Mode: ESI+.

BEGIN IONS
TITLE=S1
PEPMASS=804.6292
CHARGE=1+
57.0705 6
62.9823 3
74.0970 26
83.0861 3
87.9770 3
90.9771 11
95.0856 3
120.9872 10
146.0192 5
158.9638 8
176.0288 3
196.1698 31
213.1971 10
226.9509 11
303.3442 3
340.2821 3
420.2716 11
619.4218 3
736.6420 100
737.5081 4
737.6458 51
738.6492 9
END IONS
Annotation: Fragments with one fitting formula: 74.0970 C4H12N+, 57.0705 C4H9+. Retention 13.1 min.

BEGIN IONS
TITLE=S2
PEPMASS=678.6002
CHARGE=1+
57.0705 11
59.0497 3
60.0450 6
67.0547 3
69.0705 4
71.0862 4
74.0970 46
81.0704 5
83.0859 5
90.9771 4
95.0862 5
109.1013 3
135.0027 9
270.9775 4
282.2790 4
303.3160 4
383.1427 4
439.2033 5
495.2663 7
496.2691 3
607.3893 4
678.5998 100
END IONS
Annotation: Probably Cer 40:0;O4, C40H81NO5, as [M+Na]+. This ion alone may not settle the call. Confidence 0.87. Retention 13.1 min.
Annotated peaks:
  m/z 57.0705 C4H9+
  m/z 59.0497 C3H7O+
  m/z 60.0450 C2H6NO+
  m/z 67.0547 C5H7+
  m/z 69.0705 C5H9+
  m/z 71.0862 C5H11+
  m/z 74.0970 C4H12N+
  m/z 81.0704 C6H9+
  m/z 83.0859 C6H11+
  m/z 95.0862 C7H11+
  m/z 109.1013 C8H13+
  m/z 282.2790 C18H36NO+
  m/z 678.5998 C40H81NNaO5+ (precursor)

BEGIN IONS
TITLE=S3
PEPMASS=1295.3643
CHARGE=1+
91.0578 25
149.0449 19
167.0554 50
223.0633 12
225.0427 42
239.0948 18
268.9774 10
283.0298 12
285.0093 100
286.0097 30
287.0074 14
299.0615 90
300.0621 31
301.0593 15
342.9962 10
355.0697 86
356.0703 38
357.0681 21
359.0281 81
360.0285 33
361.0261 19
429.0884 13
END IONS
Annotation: Likely siloxane background ion. Confidence 0.95. Retention 13.3 min.

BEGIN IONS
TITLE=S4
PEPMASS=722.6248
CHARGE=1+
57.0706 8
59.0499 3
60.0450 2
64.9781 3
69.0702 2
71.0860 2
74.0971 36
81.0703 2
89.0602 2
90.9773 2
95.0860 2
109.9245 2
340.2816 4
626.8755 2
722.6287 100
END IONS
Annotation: Ion formula probably C42H85NNaO6+. Confidence 0.53. Retention 12.9 min.
Annotated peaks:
  m/z 57.0706 C4H9+
  m/z 59.0499 C3H7O+
  m/z 60.0450 C2H6NO+
  m/z 69.0702 C5H9+
  m/z 71.0860 C5H11+
  m/z 74.0971 C4H12N+
  m/z 81.0703 C6H9+
  m/z 95.0860 C7H11+
  m/z 722.6287 C42H85NNaO6+ (precursor)

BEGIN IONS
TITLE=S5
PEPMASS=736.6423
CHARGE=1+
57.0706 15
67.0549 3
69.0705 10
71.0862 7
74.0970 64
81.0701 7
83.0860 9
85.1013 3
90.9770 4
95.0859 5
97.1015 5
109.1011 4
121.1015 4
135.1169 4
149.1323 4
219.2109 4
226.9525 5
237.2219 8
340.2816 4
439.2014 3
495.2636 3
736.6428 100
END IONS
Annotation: Tentatively the lipid Cer 43:0;O5 (C43H87NO6, [M+Na]+). This ion alone may not settle the call. Confidence 0.73. Retention 13.0 min.
Annotated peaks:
  m/z 57.0706 C4H9+
  m/z 67.0549 C5H7+
  m/z 69.0705 C5H9+
  m/z 71.0862 C5H11+
  m/z 74.0970 C4H12N+
  m/z 81.0701 C6H9+
  m/z 83.0860 C6H11+
  m/z 85.1013 C6H13+
  m/z 95.0859 C7H11+
  m/z 97.1015 C7H13+
  m/z 109.1011 C8H13+
  m/z 121.1015 C9H13+
  m/z 135.1169 C10H15+
  m/z 149.1323 C11H17+
  m/z 219.2109 C16H27+
  m/z 237.2219 C16H29O+
  m/z 736.6428 C43H87NNaO6+ (precursor)

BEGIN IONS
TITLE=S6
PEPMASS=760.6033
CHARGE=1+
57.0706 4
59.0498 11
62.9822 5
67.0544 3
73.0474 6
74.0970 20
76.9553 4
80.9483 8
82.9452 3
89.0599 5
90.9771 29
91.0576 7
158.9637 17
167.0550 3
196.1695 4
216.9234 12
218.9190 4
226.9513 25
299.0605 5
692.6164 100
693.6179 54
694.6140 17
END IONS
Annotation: Fragments with one fitting formula: 89.0599 C4H9O2+, 74.0970 C4H12N+, 59.0498 C3H7O+. Retention 13.3 min.

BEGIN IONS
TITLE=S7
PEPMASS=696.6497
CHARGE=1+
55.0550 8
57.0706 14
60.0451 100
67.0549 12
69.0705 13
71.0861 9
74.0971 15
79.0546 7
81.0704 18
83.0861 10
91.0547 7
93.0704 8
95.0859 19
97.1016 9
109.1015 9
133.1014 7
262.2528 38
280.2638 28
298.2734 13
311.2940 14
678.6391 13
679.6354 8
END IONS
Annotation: Likely formula C43H85NO5 ([M+H]+, ion C43H86NO5+). Confidence 0.86. Retention 13.3 min.
Annotated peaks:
  m/z 55.0550 C4H7+
  m/z 57.0706 C4H9+
  m/z 60.0451 C2H6NO+
  m/z 67.0549 C5H7+
  m/z 69.0705 C5H9+
  m/z 71.0861 C5H11+
  m/z 74.0971 C4H12N+
  m/z 79.0546 C6H7+
  m/z 81.0704 C6H9+
  m/z 83.0861 C6H11+
  m/z 91.0547 C7H7+
  m/z 93.0704 C7H9+
  m/z 95.0859 C7H11+
  m/z 97.1016 C7H13+
  m/z 109.1015 C8H13+
  m/z 133.1014 C10H13+
  m/z 262.2528 C18H32N+
  m/z 280.2638 C18H34NO+

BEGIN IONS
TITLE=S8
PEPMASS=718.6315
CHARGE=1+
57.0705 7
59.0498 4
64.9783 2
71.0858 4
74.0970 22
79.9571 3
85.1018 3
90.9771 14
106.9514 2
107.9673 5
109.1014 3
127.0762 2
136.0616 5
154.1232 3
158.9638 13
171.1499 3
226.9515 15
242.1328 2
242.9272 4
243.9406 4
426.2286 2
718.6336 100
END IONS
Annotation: Ion formula probably C43H85NNaO5+. This ion alone may not settle the call. Retention 13.2 min.

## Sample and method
Mass spectrometer: Q Exactive HF
Study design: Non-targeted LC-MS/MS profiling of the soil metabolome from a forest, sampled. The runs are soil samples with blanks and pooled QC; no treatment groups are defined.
Run type: blank
Data set: Tuebingen Forest Soil Meta-Metabolome
